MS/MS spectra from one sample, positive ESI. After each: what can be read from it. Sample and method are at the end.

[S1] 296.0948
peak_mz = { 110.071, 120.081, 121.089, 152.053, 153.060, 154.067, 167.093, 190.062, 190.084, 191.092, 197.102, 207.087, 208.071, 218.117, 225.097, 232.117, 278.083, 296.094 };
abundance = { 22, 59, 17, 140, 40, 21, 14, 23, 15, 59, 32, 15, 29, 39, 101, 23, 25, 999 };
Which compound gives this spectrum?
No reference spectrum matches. Formula: undetermined. Precursor loses H2O to 278.083. Fragments with one fitting formula: 120.081 C8H10N+, 110.071 C5H8N3+. Observed at 10.5 min.

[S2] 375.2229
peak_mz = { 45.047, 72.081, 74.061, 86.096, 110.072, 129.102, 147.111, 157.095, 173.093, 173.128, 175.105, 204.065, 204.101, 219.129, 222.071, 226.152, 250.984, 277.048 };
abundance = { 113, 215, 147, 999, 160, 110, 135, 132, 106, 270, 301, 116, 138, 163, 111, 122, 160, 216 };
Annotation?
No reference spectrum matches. Formula: undetermined. Fragments with one fitting formula: 129.102 C6H13N2O+, 86.096 C5H12N+, 74.061 C3H8NO+, 72.081 C4H10N+. Observed at 10.2 min.

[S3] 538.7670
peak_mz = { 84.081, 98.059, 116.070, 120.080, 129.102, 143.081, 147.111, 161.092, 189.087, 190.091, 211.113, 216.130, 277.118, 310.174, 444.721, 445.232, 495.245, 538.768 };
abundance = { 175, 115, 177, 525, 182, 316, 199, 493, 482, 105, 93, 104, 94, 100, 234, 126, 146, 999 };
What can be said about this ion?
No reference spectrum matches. Formula: undetermined. Fragments with one fitting formula: 161.092 C6H13N2O3+, 143.081 C6H11N2O2+, 129.102 C6H13N2O+, 120.080 C8H10N+, 116.070 C5H10NO2+, 84.081 C5H10N+. Observed at 10.1 min.

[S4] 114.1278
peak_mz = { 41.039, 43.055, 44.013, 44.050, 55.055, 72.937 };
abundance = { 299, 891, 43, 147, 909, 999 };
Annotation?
C7H16N+; most likely C7H15N as [M+H]+. No structure assigned. Estimated probability 0.98. Observed at 11.2 min.
Annotated peaks: m/z 41.039 C3H5+; m/z 43.055 C3H7+; m/z 44.050 C2H6N+; m/z 55.055 C4H7+

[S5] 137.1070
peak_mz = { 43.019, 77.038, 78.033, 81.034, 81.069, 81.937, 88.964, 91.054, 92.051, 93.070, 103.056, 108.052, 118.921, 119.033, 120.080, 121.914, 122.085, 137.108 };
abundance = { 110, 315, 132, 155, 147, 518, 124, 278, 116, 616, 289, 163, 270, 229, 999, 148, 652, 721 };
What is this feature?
C8H13N2+; most likely C8H12N2 as [M+H]+. No structure assigned. Observed at 10.0 min.

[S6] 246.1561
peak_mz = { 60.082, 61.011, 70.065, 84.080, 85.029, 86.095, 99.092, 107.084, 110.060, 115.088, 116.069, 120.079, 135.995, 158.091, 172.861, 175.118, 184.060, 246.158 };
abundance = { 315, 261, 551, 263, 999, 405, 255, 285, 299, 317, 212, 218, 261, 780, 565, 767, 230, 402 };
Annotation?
Tentatively alanylarginine, CC(N)C(=O)NC(CCCN=C(N)N)C(=O)O or a related isomer (C9H19N5O3, [M+H]+). Observed at 10.4 min.

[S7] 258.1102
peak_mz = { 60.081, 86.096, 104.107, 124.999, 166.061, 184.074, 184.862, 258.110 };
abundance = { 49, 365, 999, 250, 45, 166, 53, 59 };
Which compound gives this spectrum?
Best ion formula, uncertain: C8H21NO6P+. This spectrum alone may not be enough to confirm it. Estimated probability 0.62. Observed at 10.1 min.
Annotated peaks: m/z 60.081 C3H10N+; m/z 86.096 C5H12N+; m/z 104.107 C5H14NO+; m/z 124.999 C2H6O4P+; m/z 184.074 C5H15NO4P+; m/z 258.110 C8H21NO6P+ precursor

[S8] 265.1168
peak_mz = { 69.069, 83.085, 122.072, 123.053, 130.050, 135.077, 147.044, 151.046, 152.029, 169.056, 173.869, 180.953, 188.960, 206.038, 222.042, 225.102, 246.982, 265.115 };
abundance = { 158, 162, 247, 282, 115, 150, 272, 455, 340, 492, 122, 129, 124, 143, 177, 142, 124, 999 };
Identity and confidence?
Best ion formula, uncertain: C11H18N2NaO4+. Another ion of the same compound would help confirm this. Observed at 11.1 min.

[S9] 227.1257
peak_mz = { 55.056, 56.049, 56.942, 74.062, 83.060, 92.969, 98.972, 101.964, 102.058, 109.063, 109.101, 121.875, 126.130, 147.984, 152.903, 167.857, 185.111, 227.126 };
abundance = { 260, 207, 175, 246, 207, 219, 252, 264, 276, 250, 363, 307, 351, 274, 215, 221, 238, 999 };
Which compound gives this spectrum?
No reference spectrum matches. Formula: undetermined. Fragments with one fitting formula: 109.101 C8H13+, 83.060 C4H7N2+, 56.049 C3H6N+. Observed at 10.4 min.

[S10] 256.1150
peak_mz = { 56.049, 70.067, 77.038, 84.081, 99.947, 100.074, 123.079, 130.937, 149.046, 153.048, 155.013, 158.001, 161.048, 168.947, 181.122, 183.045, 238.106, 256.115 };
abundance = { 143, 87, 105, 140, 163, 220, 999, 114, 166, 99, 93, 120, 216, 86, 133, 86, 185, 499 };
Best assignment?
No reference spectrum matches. Formula: undetermined. Fragments with one fitting formula: 84.081 C5H10N+, 56.049 C3H6N+. Observed at 11.1 min.

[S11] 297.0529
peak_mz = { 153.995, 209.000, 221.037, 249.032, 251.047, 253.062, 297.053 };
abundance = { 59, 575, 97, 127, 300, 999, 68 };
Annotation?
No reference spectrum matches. Formula: undetermined. Precursor loses CO2 to 253.062, CH2O2 to 251.047. Observed at 10.8 min.

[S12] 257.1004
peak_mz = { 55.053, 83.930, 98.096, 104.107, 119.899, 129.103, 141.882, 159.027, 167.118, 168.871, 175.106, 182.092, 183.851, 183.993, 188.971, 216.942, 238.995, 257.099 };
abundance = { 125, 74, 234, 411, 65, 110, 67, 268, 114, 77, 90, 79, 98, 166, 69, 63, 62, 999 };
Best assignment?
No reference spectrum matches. Formula: undetermined. Fragments with one fitting formula: 104.107 C5H14NO+, 98.096 C6H12N+. Observed at 10.9 min.

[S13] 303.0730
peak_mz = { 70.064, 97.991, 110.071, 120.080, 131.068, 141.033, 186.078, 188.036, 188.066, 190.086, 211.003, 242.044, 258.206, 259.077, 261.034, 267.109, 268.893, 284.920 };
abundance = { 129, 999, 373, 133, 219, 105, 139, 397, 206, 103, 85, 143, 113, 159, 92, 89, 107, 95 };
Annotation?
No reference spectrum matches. Formula: undetermined. Fragments with one fitting formula: 70.064 C4H8N+. Observed at 9.9 min.

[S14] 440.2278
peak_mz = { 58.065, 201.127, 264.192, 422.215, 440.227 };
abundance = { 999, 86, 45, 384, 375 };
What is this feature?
Tentatively CN(C)CC(c1ccc(OC2OC(C(=O)O)C(O)C(O)C2O)cc1)C1(O)CCCCC1 or a related isomer (C22H33NO8, [M+H]+). Class: Organooxygen compounds. Estimated probability 0.68. Observed at 10.2 min.
Annotated peaks: m/z 58.065 C3H8N+; m/z 201.127 C14H17O+; m/z 422.215 C22H32NO7+; m/z 440.227 C22H34NO8+ precursor
Candidates for C22H33NO8 [M+H]+, with the chance of each: 68% CN(C)CC(c1ccc(OC2OC(C(=O)O)C(O)C(O)C2O)cc1)C1(O)CCCCC1; 32% not listed

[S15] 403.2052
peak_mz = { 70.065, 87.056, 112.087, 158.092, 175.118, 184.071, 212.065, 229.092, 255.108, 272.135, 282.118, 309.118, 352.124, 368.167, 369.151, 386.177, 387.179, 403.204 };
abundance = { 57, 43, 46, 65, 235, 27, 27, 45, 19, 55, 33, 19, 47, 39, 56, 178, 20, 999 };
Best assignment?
Tentatively Asn-Asn-Arg, NC(=O)CC(N)C(=O)NC(CC(N)=O)C(=O)NC(CCCN=C(N)N)C(=O)O or a related isomer (C14H26N8O6, [M+H]+). Class: Polypeptides. Estimated probability 0.59. Observed at 10.6 min.
Annotated peaks: m/z 70.065 C4H8N+; m/z 87.056 C3H7N2O+; m/z 112.087 C5H10N3+; m/z 158.092 C6H12N3O2+; m/z 175.118 C6H15N4O2+; m/z 184.071 C7H10N3O3+; m/z 229.092 C8H13N4O4+; m/z 255.108 C10H15N4O4+; m/z 272.135 C10H18N5O4+; m/z 368.167 C14H22N7O5+; m/z 386.177 C14H24N7O6+; m/z 403.204 C14H27N8O6+ precursor
Candidates for C14H26N8O6 [M+H]+, with the chance of each: 59% Asn-Asn-Arg, NC(=O)CC(N)C(=O)NC(CC(N)=O)C(=O)NC(CCCN=C(N)N)C(=O)O; 41% not listed

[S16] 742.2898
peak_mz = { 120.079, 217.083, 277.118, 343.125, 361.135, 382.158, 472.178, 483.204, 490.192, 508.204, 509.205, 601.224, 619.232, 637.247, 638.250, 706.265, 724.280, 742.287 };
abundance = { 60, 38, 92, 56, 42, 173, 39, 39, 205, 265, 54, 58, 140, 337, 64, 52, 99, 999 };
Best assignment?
Best ion formula, uncertain: C30H44N7O15+. Estimated probability 0.58. Observed at 9.7 min.
Annotated peaks: m/z 217.083 C9H9N6O+; m/z 343.125 C13H19N4O7+; m/z 361.135 C13H21N4O8+; m/z 637.247 C27H37N6O12+; m/z 706.265 C30H40N7O13+; m/z 724.280 C30H42N7O14+; m/z 742.287 C30H44N7O15+ precursor

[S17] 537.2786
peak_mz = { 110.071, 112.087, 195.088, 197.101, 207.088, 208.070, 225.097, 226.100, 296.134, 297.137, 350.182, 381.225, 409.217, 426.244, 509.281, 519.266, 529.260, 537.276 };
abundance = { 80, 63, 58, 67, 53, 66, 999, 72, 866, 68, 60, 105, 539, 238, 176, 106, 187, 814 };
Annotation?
C23H37N8O7+; most likely C23H36N8O7 as [M+H]+. No structure assigned. Estimated probability 0.85. Observed at 10.7 min.
Annotated peaks: m/z 110.071 C5H8N3+; m/z 112.087 C5H10N3+; m/z 195.088 C8H11N4O2+; m/z 296.134 C12H18N5O4+; m/z 350.182 C16H24N5O4+; m/z 409.217 C18H29N6O5+; m/z 426.244 C18H32N7O5+; m/z 509.281 C22H37N8O6+; m/z 519.266 C23H35N8O6+; m/z 537.276 C23H37N8O7+ precursor

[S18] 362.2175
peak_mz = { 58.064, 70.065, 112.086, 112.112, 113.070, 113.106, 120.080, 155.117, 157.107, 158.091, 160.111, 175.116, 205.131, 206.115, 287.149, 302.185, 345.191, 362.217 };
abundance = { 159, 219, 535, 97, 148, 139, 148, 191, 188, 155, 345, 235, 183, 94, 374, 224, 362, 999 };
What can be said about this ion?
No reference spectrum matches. Tentative formulas, best first: C18H28N5O3+ 0.69. If right, neutral C18H27N5O3, [M+H]+. If C18H28N5O3+: peaks explained: 345.191 C18H25N4O3+, 302.185 C17H24N3O2+, 287.149 C15H19N4O2+, 160.111 C11H14N+, 158.091 C6H12N3O2+, 155.117 C8H15N2O+, 120.080 C8H10N+, 113.106 C6H13N2+, 113.070 C5H9N2O+, 112.112 C7H14N+, 112.086 C5H10N3+, 70.065 C4H8N+, 58.064 C3H8N+. Precursor loses NH3 to 345.191. Observed at 10.3 min.

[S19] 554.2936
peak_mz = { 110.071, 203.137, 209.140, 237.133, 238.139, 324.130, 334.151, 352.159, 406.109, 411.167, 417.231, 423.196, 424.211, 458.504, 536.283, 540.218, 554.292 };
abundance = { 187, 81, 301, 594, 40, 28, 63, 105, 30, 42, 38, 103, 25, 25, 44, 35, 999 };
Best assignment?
C24H40N7O8+; most likely C24H39N7O8 as [M+H]+. No structure assigned. Class: Polypeptides. Estimated probability 0.87. Observed at 10.3 min.
Annotated peaks: m/z 110.071 C5H8N3+; m/z 209.140 C10H17N4O+; m/z 324.130 C13H18N5O5+; m/z 352.159 C15H22N5O5+; m/z 423.196 C18H27N6O6+; m/z 536.283 C24H38N7O7+; m/z 554.292 C24H40N7O8+ precursor

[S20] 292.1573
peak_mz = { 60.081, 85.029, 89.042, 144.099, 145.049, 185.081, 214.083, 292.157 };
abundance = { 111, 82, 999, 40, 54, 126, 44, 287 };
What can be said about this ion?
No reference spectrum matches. Tentative formulas, best first: C13H26NO4S+ 0.57. If right, neutral C13H25NO4S, [M+H]+. If C13H26NO4S+: fragments: 145.049 C6H9O4+, 89.042 C4H9S+, 85.029 C4H5O2+, 60.081 C3H10N+. Observed at 11.0 min.

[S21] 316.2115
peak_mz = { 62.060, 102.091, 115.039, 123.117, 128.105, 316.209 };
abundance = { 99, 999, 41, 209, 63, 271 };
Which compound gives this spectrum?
C16H30NO5+; most likely C16H29NO5 as [M+H]+. No structure assigned. Estimated probability 0.88. Observed at 10.9 min.
Annotated peaks: m/z 62.060 C2H8NO+; m/z 102.091 C5H12NO+; m/z 115.039 C5H7O3+; m/z 123.117 C9H15+; m/z 316.209 C16H30NO5+ precursor
Candidates for C16H29NO5 [M+H]+, with the chance of each: 11% COC(=O)CCC(=O)OCCN1C(C)(C)CC(O)CC1(C)C; 3% CC1(C)CC(OC(=O)CCCC(=O)O)CC(C)(C)N1CCO (in silico); 3% COC(=O)CCC(=O)OC1CC(C)(C)N(CCO)C(C)(C)C1 (in silico); 83% not listed

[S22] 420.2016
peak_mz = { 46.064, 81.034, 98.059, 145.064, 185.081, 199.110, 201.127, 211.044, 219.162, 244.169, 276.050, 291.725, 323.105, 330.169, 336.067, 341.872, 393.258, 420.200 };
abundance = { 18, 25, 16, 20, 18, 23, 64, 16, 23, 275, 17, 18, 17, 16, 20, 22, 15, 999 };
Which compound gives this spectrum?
C22H30NO7+; most likely C22H29NO7 as [M+H]+. No structure assigned. Estimated probability 0.79. Observed at 10.4 min.
Annotated peaks: m/z 46.064 C2H8N+; m/z 81.034 C5H5O+; m/z 98.059 C5H8NO+; m/z 145.064 C10H9O+; m/z 201.127 C14H17O+; m/z 244.169 C16H22NO+; m/z 276.050 C13H10NO6+; m/z 330.169 C19H24NO4+; m/z 420.200 C22H30NO7+ precursor
Candidates for C22H29NO7 [M+H]+, with the chance of each: 44% O=C(O)C1OC(Oc2ccc3c(c2)C24CCCCC2C(C3)NCC4)C(O)C(O)C1O; 4% O=C(O)C1OC(Oc2ccc3c(c2)C24CCNC(CC2)CC4CC3)C(O)C(O)C1O; 52% not listed

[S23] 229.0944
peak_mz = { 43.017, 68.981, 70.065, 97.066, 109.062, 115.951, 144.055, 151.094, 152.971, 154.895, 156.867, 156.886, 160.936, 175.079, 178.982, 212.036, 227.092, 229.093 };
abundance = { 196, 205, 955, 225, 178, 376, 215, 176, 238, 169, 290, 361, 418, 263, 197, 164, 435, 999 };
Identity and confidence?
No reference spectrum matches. Formula: undetermined. Fragments with one fitting formula: 70.065 C4H8N+, 43.017 C2H3O+. Observed at 10.1 min.

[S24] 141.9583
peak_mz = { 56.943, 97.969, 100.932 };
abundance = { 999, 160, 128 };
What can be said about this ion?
Likely inorganic or metal-containing ion. Estimated probability 0.80. Observed at 11.0 min.

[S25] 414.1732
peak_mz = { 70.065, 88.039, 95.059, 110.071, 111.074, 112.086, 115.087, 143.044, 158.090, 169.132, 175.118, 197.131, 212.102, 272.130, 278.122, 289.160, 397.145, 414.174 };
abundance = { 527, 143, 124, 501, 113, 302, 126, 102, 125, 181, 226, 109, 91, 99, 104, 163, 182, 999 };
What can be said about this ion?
Best ion formula, uncertain: C15H24N7O7+. Estimated probability 0.54. Observed at 10.7 min.
Annotated peaks: m/z 70.065 C4H8N+; m/z 88.039 C3H6NO2+; m/z 95.059 C5H7N2+; m/z 110.071 C5H8N3+; m/z 112.086 C5H10N3+; m/z 115.087 C5H11N2O+; m/z 175.118 C6H15N4O2+; m/z 212.102 C9H14N3O3+; m/z 278.122 C11H20NO7+; m/z 289.160 C10H21N6O4+; m/z 397.145 C15H21N6O7+; m/z 414.174 C15H24N7O7+ precursor

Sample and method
Source: Homo sapiens
Acquired on: 6545 Q-TOF LC/MS
Title: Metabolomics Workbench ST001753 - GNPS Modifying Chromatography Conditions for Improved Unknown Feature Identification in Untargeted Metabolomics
